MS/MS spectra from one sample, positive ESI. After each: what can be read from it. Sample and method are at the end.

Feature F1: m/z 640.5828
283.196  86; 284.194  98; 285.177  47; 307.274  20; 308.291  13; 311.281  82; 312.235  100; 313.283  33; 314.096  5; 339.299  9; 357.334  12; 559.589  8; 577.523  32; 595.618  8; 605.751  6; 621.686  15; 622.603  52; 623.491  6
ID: Best ion formula, uncertain: C39H78NO5+. Eluted at 58.6 min.

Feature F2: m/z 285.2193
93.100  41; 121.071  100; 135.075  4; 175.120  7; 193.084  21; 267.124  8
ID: The ion is C20H29O+. This scan alone may not settle the call. Some main peaks are unassigned, so the spectrum may be mixed. Eluted at 58.7 min.

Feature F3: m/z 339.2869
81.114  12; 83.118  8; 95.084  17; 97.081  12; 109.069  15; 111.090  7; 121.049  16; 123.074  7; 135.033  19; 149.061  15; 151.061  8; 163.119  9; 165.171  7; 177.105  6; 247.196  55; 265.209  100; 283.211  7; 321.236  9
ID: The ion is C21H39O3+. This scan alone may not settle the call. Some main peaks are unassigned, so the spectrum may be mixed. Eluted at 58.7 min.

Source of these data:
Species: Mus musculus
MS platform: LTQ Orbitrap Velos Pro
Material: lung
Time: 7 days
Method: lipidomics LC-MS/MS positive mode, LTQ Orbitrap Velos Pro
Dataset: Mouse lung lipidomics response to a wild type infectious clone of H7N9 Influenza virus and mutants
